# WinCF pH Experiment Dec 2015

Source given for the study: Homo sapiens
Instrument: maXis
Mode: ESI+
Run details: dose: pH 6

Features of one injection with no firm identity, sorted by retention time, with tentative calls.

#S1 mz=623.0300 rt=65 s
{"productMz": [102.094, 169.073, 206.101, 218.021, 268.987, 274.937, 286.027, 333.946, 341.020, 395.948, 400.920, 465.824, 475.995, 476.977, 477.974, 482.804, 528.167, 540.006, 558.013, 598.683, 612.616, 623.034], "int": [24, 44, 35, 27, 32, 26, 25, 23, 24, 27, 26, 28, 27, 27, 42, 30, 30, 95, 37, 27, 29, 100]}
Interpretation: Precursor loses C6H10O4 to 476.977. No formula scored well. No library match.

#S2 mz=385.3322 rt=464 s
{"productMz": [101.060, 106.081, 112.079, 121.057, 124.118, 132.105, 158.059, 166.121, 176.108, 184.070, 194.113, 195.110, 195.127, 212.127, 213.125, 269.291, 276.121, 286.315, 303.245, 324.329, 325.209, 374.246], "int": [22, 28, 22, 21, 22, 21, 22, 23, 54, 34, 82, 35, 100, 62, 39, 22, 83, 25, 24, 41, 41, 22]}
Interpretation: By mass alone: 101.060 C5H9O2+. No formula scored well. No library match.

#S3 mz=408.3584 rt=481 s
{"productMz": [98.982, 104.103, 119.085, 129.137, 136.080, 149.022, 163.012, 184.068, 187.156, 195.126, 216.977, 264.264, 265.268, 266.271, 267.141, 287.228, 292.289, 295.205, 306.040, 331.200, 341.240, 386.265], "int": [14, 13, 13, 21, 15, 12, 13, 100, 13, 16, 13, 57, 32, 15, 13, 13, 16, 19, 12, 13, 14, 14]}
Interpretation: By mass alone: 129.137 C7H17N2+, 119.085 C9H11+. No formula scored well. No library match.

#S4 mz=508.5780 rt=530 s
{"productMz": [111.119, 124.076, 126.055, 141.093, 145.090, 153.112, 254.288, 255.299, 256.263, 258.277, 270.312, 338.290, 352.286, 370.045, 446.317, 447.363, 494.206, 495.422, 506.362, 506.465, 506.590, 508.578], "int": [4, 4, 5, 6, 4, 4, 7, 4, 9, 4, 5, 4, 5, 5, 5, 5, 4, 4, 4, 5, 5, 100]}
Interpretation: Best ion formula, uncertain: C35H74N+.

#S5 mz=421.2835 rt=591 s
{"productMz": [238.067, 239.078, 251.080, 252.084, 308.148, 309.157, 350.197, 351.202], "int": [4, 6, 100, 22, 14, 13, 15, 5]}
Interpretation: Main product ions: 309.157 C19H21N2O2+, 251.080 C15H11N2O2+. Tentatively 1-(2-ethylhexylamino)-4-(pentylamino)anthracene-9,10-dione, CCCCCNc1ccc(NCC(CC)CCCC)c2c1C(=O)c1ccccc1C2=O or a related isomer (C27H36N2O2, [M+H]+). Confidence 0.52.
Chance of each structure for C27H36N2O2 [M+H]+: 0.09 1-(2-ethylhexylamino)-4-(pentylamino)anthracene-9,10-dione, CCCCCNc1ccc(NCC(CC)CCCC)c2c1C(=O)c1ccccc1C2=O | 0.04 CCCCC(CC)CNc1ccc(NCCC(C)C)c2c1C(=O)c1ccccc1C2=O | 0.04 CCCCCCCCNc1ccc(NCCCCC)c2c1C(=O)c1ccccc1C2=O (in silico) | 0.83 not listed

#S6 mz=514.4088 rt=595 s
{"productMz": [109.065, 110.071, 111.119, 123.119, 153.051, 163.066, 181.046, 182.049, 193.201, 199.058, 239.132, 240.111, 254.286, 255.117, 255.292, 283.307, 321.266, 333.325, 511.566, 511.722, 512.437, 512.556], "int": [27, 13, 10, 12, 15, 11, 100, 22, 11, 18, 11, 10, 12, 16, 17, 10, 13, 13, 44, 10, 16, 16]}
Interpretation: No formula scored well. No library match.

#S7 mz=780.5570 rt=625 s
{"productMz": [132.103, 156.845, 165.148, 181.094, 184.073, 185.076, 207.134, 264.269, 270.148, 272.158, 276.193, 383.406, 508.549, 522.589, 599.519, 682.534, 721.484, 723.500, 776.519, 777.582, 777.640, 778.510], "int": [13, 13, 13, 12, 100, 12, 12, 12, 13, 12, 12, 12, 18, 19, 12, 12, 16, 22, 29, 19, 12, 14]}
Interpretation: Precursor loses C3H9N to 721.484. No formula scored well. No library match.

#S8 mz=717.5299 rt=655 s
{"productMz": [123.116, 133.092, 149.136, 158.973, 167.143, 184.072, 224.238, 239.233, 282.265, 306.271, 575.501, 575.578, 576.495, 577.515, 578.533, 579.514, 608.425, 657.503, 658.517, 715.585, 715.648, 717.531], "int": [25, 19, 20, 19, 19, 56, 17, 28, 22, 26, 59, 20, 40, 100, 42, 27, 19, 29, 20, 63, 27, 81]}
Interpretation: By mass alone: 167.143 C11H19O+, 123.116 C9H15+. No formula scored well. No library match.

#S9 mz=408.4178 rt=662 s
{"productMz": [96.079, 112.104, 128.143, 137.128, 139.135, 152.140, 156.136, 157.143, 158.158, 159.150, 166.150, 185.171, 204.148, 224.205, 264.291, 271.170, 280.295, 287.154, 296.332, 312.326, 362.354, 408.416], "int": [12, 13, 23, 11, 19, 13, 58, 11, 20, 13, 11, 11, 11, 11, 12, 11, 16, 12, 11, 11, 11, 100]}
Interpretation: By mass alone: 157.143 C7H17N4+, 128.143 C8H18N+. No formula scored well. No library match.

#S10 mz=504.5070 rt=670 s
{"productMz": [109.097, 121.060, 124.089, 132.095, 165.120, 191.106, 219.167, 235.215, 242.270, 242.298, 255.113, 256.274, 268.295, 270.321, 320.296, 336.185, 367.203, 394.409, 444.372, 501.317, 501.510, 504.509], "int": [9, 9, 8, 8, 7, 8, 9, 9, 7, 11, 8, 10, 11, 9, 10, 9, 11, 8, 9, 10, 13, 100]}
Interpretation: Best ion formula, uncertain: C32H67NNaO+. Another ion of the same compound would help confirm this.

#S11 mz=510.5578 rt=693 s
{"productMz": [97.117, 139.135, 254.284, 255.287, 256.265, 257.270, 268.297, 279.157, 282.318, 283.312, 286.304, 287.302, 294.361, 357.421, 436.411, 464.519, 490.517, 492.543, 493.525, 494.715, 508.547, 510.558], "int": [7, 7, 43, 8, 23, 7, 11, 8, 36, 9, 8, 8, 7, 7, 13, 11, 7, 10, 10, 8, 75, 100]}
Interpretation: Precursor loses C2H6O to 464.519. Peaks explained: 464.519 C32H66N+, 268.297 C18H38N+, 254.284 C17H36N+. Best ion formula, uncertain: C34H72NO+.

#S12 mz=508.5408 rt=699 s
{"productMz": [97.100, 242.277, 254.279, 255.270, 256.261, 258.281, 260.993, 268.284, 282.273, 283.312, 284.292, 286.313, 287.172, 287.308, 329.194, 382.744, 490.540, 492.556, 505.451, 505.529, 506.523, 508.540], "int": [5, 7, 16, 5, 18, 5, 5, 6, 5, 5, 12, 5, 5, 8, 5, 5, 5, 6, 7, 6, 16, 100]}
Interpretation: Fragment formulas: 284.292 C18H38NO+, 256.261 C16H34NO+. Best ion formula, uncertain: C34H70NO+.

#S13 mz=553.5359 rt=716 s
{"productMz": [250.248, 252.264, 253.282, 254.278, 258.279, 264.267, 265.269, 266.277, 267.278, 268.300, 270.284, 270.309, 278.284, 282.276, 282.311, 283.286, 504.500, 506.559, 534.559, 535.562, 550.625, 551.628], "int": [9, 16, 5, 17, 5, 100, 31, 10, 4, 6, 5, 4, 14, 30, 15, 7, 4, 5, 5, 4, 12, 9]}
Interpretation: Best ion formula, uncertain: C35H70NO3+. What was isolated is the M+1 isotope of that ion.

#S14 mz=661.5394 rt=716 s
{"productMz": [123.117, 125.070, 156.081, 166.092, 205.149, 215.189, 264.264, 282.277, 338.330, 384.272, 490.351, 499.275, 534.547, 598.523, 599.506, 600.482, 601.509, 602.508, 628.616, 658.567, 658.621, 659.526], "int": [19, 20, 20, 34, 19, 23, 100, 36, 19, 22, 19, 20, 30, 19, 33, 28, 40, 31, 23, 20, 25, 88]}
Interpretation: By mass alone: 156.081 C11H10N+, 123.117 C9H15+. No formula scored well. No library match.

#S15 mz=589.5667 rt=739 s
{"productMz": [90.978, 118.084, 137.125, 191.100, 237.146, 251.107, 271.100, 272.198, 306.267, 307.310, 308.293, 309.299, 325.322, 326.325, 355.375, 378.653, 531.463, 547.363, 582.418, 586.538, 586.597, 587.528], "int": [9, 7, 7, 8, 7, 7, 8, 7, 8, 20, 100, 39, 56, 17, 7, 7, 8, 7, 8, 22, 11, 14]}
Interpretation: Peaks explained: 325.322 C20H41N2O+, 308.293 C20H38NO+, 307.310 C20H39N2+. Tentatively Ethylene dioleamide, CCCCCCCCC=CCCCCCCCC(=O)NCCNC(=O)CCCCCCCC=CCCCCCCCC or a related isomer (C38H72N2O2, [M+H]+). Confidence 0.58.
Chance of each structure for C38H72N2O2 [M+H]+: 0.31 Ethylene dioleamide, CCCCCCCCC=CCCCCCCCC(=O)NCCNC(=O)CCCCCCCC=CCCCCCCCC | 0.13 N-[2-[[(E)-octadec-11-enoyl]amino]ethyl]octadec-11-enamide, CCCCCCC=CCCCCCCCCCC(=O)NCCNC(=O)CCCCCCCCCC=CCCCCCC | 0.07 N-[2-[[(E)-octadec-6-enoyl]amino]ethyl]octadec-6-enamide, CCCCCCCCCCCC=CCCCCC(=O)NCCNC(=O)CCCCC=CCCCCCCCCCCC | 0.07 N-[2-[[(E)-octadec-9-enoyl]amino]ethyl]octadec-8-enamide, CCCCCCCCC=CCCCCCCCC(=O)NCCNC(=O)CCCCCCC=CCCCCCCCCC | 0.42 not listed
